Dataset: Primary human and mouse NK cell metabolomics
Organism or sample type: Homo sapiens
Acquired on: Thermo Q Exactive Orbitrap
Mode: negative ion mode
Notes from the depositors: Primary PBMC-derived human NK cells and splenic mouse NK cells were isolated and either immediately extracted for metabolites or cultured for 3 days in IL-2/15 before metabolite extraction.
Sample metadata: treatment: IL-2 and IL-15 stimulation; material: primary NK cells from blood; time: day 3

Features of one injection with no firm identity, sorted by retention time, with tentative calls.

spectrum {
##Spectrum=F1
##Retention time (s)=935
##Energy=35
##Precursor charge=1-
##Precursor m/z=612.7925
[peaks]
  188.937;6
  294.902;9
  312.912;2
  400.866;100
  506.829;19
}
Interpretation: Likely inorganic or metal-containing ion. Estimated probability 0.80.

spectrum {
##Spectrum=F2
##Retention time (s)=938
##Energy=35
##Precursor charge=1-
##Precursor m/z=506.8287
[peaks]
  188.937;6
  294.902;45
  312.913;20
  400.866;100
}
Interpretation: Likely inorganic or metal-containing ion. Estimated probability 0.80.

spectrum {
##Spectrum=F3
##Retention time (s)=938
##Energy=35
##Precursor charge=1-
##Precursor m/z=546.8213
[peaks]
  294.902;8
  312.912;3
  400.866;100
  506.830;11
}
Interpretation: Likely inorganic or metal-containing ion. Estimated probability 0.80.

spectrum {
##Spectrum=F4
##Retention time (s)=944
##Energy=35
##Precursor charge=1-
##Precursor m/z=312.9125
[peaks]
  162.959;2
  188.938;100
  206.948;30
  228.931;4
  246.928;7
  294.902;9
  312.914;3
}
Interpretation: Likely inorganic or metal-containing ion. Estimated probability 0.80.

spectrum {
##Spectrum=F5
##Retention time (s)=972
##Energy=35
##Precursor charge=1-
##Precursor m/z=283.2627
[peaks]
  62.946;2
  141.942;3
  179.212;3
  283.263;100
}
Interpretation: Best ion formula, uncertain: C18H35O2-.

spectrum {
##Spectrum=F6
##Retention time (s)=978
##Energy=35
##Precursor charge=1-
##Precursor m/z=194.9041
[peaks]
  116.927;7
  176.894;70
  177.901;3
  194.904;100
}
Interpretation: Likely inorganic or metal-containing ion. Estimated probability 0.80.

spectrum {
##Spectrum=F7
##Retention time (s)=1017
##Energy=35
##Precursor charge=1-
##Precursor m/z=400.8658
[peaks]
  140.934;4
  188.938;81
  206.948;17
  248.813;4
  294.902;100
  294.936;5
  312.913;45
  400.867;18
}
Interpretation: Likely inorganic or metal-containing ion. Estimated probability 0.80.

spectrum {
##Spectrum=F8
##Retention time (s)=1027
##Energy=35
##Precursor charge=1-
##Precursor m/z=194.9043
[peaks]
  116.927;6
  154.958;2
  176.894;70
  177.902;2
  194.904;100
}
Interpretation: Likely inorganic or metal-containing ion. Estimated probability 0.80.

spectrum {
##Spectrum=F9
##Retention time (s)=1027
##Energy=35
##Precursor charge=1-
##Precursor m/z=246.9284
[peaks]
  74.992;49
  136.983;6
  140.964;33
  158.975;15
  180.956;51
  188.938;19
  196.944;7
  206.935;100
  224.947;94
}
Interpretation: Likely inorganic or metal-containing ion. Estimated probability 0.80.

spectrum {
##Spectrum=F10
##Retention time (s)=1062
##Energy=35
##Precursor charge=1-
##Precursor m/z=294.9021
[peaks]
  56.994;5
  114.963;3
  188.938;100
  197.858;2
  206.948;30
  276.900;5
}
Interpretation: Likely inorganic or metal-containing ion. Estimated probability 0.80.

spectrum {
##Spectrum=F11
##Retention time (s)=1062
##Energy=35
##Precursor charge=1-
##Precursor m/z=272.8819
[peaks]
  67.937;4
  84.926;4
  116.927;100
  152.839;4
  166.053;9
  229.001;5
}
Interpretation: Likely inorganic or metal-containing ion. Estimated probability 0.65.

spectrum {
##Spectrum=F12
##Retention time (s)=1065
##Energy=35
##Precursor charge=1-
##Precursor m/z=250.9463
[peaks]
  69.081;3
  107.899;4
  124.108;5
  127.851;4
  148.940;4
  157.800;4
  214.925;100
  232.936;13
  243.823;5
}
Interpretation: Likely inorganic or metal-containing ion. Estimated probability 0.65.

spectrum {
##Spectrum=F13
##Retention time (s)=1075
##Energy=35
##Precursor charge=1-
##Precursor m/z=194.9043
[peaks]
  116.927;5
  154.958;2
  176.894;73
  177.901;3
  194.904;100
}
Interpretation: Likely inorganic or metal-containing ion. Estimated probability 0.80.

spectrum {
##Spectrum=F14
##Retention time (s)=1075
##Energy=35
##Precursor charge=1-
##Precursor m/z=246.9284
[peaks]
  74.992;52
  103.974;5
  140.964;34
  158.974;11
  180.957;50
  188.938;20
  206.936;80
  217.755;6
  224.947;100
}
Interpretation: Likely inorganic or metal-containing ion. Estimated probability 0.80.

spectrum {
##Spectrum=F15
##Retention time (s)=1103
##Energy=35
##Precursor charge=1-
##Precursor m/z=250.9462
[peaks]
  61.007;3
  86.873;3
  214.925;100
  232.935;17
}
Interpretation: Likely inorganic or metal-containing ion. Estimated probability 0.65.

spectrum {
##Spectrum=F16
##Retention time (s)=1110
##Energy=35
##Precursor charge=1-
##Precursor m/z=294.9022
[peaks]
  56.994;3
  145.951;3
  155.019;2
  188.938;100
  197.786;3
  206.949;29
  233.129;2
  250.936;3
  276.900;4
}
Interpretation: Likely inorganic or metal-containing ion. Estimated probability 0.80.

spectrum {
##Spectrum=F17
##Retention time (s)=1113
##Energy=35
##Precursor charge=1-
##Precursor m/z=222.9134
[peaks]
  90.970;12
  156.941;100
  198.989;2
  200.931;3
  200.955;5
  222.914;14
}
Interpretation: Likely inorganic or metal-containing ion. Estimated probability 0.80.

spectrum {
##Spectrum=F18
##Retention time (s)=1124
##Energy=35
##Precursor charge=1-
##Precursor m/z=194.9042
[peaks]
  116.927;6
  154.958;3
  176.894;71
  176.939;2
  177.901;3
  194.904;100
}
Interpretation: Likely inorganic or metal-containing ion. Estimated probability 0.80.

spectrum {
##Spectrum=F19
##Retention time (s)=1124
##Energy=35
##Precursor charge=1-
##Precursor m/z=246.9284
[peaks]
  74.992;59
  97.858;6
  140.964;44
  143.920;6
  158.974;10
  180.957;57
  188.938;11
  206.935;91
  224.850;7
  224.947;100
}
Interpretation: Likely inorganic or metal-containing ion. Estimated probability 0.80.

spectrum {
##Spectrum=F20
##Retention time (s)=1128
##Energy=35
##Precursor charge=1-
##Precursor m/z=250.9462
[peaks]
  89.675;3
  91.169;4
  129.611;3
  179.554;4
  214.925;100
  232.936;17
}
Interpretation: Likely inorganic or metal-containing ion. This scan alone may not settle the call. Estimated probability 0.78.

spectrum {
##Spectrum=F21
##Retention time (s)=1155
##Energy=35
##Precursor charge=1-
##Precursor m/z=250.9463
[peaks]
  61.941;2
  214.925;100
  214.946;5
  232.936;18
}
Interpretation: Likely inorganic or metal-containing ion. This scan alone may not settle the call. Estimated probability 0.78.

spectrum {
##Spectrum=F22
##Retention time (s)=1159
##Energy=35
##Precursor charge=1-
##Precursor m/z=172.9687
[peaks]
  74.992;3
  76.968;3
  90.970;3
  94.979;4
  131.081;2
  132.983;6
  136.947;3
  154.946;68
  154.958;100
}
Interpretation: Likely inorganic or metal-containing ion. Estimated probability 0.80. The spectrum may be mixed.

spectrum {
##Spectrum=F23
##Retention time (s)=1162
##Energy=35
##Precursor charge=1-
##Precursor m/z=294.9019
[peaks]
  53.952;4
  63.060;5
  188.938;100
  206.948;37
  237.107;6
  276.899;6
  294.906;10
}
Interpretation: Likely inorganic or metal-containing ion. Estimated probability 0.80.

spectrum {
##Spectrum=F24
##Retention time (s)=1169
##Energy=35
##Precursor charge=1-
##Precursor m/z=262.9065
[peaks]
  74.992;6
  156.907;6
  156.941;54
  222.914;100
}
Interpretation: Likely inorganic or metal-containing ion. Estimated probability 0.80.

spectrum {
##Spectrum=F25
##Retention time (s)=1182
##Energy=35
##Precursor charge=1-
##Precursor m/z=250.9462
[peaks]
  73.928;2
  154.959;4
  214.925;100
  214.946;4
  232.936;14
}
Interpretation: Likely inorganic or metal-containing ion. This scan alone may not settle the call. Estimated probability 0.78.

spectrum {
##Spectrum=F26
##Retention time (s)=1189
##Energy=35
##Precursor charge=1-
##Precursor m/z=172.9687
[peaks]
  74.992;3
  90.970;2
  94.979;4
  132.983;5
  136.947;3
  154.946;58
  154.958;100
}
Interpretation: Likely inorganic or metal-containing ion. Estimated probability 0.80. The spectrum may be mixed.

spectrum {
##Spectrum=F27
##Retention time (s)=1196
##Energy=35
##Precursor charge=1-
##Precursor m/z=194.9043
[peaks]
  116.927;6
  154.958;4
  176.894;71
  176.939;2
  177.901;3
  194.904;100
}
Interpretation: Likely inorganic or metal-containing ion. Estimated probability 0.80.

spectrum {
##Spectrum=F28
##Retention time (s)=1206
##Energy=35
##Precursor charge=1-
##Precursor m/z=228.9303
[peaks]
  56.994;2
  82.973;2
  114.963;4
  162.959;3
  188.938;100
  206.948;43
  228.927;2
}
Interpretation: Likely inorganic or metal-containing ion. Estimated probability 0.80.

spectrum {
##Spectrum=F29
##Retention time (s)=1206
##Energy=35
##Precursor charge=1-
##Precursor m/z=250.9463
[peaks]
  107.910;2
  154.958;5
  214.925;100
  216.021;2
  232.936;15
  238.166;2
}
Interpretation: Likely inorganic or metal-containing ion. Estimated probability 0.80.

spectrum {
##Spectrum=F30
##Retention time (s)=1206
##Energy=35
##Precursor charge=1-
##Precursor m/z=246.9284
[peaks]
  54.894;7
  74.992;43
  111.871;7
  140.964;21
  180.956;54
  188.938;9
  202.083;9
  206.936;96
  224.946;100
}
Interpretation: Likely inorganic or metal-containing ion. Estimated probability 0.80.

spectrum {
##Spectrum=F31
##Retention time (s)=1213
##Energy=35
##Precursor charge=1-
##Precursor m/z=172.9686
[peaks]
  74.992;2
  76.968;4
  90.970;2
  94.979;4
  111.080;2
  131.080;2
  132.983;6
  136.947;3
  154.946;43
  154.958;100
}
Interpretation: Likely inorganic or metal-containing ion. Estimated probability 0.80. The spectrum may be mixed.

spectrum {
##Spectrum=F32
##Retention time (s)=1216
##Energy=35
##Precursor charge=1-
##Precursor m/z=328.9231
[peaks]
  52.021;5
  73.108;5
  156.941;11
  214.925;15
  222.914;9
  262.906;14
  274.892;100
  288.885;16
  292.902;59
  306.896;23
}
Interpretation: Likely inorganic or metal-containing ion. Estimated probability 0.80.

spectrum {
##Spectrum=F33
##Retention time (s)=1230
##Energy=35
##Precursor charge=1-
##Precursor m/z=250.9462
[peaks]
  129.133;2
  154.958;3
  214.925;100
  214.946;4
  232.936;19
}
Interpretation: Likely inorganic or metal-containing ion. Estimated probability 0.80.

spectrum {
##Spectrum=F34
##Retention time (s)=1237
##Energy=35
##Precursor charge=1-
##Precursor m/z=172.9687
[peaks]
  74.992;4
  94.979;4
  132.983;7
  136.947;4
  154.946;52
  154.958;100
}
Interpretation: Likely inorganic or metal-containing ion. Estimated probability 0.80.
